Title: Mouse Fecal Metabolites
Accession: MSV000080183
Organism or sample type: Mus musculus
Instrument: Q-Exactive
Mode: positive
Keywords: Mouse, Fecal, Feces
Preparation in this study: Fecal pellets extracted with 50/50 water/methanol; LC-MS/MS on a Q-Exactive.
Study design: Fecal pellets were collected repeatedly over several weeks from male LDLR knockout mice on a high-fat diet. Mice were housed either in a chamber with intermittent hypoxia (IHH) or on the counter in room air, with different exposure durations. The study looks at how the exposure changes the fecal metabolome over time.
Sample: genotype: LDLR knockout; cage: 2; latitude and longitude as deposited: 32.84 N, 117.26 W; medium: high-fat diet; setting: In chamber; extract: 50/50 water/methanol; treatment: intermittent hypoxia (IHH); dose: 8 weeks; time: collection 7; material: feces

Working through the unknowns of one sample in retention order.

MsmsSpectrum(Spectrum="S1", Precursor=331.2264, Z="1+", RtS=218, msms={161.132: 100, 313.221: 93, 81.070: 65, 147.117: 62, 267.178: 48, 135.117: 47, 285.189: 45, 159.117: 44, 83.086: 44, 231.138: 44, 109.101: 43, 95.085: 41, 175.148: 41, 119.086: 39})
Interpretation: Small ions: 161.132 C12H17+, 159.117 C12H15+, 147.117 C11H15+, 135.117 C10H15+, 81.070 C6H9+.

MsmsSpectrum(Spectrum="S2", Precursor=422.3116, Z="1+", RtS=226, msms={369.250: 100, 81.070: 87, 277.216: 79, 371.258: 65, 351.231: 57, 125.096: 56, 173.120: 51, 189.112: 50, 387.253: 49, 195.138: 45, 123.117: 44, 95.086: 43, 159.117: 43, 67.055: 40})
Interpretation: Ion formula C21H44NO7+; adduct and structure open. Class: Fatty Acyls. A better scan would help confirm this.

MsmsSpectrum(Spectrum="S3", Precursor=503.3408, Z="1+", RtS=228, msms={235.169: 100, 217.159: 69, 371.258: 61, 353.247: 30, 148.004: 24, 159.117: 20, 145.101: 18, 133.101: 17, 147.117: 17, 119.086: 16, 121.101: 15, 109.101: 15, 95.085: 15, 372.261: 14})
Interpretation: Ion formula probably C30H47O6+. A better scan would help confirm this.

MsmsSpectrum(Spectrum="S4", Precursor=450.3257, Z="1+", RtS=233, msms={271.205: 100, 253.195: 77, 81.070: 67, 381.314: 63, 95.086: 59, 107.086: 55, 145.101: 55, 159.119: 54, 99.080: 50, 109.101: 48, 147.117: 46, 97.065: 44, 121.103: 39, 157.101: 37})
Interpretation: Fragments: 271.205 C19H27O+, 95.086 C7H11+, 81.070 C6H9+. C26H44NO5+; most likely C26H40O5 as [M+NH4]+. No structure assigned.

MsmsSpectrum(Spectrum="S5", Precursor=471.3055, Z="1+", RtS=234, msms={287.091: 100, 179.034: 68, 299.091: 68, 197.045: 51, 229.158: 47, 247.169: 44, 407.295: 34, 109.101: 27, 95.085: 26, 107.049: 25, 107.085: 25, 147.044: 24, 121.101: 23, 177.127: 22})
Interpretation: Ion formula probably C27H44NaO5+. This ion alone may not settle the call.

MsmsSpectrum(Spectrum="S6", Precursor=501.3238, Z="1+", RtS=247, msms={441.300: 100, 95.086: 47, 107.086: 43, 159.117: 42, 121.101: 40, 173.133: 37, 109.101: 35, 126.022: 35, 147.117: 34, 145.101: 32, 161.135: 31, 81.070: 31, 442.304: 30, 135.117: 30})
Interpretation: Neutral losses: C2H4O2 to 441.300. Ion formula probably C30H45O6+.

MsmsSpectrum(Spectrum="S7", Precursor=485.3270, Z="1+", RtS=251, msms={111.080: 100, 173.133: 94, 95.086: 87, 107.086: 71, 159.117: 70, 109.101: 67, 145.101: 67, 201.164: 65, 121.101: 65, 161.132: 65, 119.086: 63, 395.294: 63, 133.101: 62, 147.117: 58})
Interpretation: Ion formula C30H45O5+; adduct and structure open. A better scan would help confirm this.

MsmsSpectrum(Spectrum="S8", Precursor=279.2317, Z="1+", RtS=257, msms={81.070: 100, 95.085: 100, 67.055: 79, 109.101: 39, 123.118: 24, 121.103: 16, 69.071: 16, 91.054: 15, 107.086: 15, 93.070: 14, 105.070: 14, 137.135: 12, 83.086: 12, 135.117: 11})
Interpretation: Small ions: 109.101 C8H13+, 95.085 C7H11+, 81.070 C6H9+, 69.071 C5H9+, 67.055 C5H7+. Tentative formulas, best first: C18H31O2+ (score 0.41, explains 77%).

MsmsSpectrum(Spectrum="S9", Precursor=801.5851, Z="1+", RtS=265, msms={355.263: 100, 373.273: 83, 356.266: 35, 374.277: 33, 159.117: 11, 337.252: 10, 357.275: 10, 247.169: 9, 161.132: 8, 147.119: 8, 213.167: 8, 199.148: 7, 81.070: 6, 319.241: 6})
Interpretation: Small ions: 161.132 C12H17+, 159.117 C12H15+, 81.070 C6H9+.

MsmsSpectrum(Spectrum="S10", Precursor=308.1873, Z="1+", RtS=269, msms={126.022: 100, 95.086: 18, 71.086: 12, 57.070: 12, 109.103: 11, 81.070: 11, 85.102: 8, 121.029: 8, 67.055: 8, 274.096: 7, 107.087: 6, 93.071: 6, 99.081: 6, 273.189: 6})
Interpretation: C14H30NO4S+; most likely C14H29NO4S as [M+H]+. No structure assigned. Class: Fatty Acyls.
Ranked candidates for C14H29NO4S [M+H]+: Tau-C12:0, CCCCCCCCCCCC(=O)NCCS(=O)(=O)O: 20%; not listed: 80%

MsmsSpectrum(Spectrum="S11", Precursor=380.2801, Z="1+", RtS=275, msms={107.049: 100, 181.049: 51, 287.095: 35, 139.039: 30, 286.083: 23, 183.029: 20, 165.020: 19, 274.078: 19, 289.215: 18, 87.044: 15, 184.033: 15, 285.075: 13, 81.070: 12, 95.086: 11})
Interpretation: Neutral losses: C3H9NO2 to 289.215. Ion formula probably C22H38NO4+.

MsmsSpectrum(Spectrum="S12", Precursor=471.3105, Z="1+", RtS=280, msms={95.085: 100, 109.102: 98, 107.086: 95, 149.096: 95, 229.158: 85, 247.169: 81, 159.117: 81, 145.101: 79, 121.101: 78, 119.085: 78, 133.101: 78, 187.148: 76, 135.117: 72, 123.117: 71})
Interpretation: Ion formula probably C29H43O5+.

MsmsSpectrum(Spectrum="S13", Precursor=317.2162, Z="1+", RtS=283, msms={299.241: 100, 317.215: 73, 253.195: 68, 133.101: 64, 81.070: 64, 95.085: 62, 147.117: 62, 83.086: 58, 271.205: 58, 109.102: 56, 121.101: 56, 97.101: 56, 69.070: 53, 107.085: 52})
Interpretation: Small ions: 109.102 C8H13+, 97.101 C7H13+, 95.085 C7H11+, 83.086 C6H11+, 81.070 C6H9+.

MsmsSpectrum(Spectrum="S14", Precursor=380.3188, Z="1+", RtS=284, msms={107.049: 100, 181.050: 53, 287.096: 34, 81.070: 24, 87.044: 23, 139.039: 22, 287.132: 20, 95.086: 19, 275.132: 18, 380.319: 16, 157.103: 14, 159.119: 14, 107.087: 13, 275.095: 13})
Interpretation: Ion formula probably C23H42NO3+. A better scan would help confirm this.

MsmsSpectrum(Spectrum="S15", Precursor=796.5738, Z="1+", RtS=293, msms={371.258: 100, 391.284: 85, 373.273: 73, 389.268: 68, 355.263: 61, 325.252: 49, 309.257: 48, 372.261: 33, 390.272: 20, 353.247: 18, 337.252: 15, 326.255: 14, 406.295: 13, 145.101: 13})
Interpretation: Ion formula probably C48H78NO8+.
Ranked candidates for C48H74O8 [M+NH4]+: CC(CCC(=O)O)C1CCC2C3CCC4CC(OC(=O)CCC(C)C5CCC6C7C(O)CC8CC(O)CCC8(C)C7CC(=O)C56C)CCC4(C)C3CC(=O)C12C (in silico): 13%; not listed: 87%

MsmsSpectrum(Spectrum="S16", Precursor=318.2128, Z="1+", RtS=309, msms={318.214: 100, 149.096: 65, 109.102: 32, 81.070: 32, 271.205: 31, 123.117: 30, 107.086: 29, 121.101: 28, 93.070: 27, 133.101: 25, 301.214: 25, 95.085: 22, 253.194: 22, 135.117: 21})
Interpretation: Ion formula probably C20H29O3+. The selected precursor is its M+1 isotope peak.

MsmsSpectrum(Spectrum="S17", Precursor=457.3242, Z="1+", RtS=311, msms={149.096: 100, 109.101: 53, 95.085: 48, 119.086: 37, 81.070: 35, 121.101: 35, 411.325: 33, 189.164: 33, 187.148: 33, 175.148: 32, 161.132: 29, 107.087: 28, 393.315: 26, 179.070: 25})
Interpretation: Small ions: 121.101 C9H13+, 119.086 C9H11+, 109.101 C8H13+, 95.085 C7H11+, 81.070 C6H9+.

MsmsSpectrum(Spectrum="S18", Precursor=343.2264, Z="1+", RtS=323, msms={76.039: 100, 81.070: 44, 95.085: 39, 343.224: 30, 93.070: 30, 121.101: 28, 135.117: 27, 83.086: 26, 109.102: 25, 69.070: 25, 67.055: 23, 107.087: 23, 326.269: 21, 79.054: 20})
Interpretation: Main product ions: 121.101 C9H13+, 95.085 C7H11+, 93.070 C7H9+, 81.070 C6H9+. Ion formula C22H31O3+; adduct and structure open.

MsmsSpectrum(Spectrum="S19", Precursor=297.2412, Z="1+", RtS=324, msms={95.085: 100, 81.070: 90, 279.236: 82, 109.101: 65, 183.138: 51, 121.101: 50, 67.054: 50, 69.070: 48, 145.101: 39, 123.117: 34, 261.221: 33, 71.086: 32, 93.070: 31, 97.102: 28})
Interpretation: Neutral losses: 2 H2O to 261.221. A weak lead: FA 18:1;O2, C18H34O4, [M+H-H2O]+.

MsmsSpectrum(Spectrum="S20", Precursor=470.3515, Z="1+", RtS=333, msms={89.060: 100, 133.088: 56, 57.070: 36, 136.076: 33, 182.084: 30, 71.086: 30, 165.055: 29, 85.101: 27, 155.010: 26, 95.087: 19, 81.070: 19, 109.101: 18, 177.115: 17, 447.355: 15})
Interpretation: Small ions: 95.087 C7H11+, 89.060 C4H9O2+, 85.101 C6H13+, 71.086 C5H11+, 57.070 C4H9+.

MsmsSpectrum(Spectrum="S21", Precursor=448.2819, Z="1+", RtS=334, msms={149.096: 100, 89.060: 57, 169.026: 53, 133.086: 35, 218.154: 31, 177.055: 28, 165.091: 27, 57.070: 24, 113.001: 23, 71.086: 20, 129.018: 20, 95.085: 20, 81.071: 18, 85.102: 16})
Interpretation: Small ions: 95.085 C7H11+, 89.060 C4H9O2+, 81.071 C6H9+, 71.086 C5H11+, 57.070 C4H9+. Tentative formulas, best first: C22H43NO6P+ (score 0.45, explains 93%).

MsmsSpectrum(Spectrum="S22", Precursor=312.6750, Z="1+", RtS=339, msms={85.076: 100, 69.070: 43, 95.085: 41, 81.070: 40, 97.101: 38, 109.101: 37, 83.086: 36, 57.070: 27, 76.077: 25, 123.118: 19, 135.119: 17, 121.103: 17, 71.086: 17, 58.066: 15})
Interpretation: Small ions: 97.101 C7H13+, 95.085 C7H11+, 85.076 C4H9N2+, 81.070 C6H9+, 69.070 C5H9+.

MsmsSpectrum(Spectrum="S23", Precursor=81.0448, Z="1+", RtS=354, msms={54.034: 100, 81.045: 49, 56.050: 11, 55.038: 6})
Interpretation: Neutral losses: HCN to 54.034. C4H5N2+; most likely C4H4N2 as [M+H]+. No structure assigned.
Ranked candidates for C4H4N2 [M+H]+: Pyrimidine, c1cncnc1: 10%; Pyrazine, c1cnccn1: 10%; Pyridazine, c1ccnnc1: 10%; not listed: 70%

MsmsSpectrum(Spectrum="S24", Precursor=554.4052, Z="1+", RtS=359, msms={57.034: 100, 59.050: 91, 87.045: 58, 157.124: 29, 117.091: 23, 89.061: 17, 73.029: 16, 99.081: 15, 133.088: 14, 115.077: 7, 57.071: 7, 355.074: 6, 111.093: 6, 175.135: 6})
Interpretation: Small ions: 89.061 C4H9O2+, 87.045 C4H7O2+, 73.029 C3H5O2+, 59.050 C3H7O+, 57.034 C3H5O+.

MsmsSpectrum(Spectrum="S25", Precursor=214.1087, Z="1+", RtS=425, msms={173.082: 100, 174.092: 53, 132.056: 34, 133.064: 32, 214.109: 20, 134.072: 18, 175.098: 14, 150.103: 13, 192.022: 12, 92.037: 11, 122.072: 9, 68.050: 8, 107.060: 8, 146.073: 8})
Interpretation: Ion formula C11H12N5+; adduct and structure open. A better scan would help confirm this.

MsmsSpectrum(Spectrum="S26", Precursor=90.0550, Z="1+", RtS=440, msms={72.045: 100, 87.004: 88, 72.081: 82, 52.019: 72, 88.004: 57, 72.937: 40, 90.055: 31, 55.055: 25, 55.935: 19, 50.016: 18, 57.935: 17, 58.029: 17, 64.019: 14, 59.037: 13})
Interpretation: Neutral losses: H2O to 72.045, CH4O to 58.029. C3H8NO2+; most likely C3H7NO2 as [M+H]+. No structure assigned. Some main peaks are unassigned, so the spectrum may be mixed.

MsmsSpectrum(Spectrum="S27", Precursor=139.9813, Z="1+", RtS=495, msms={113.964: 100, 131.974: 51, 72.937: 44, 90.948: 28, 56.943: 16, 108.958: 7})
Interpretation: Reads as inorganic or metal-containing ion.
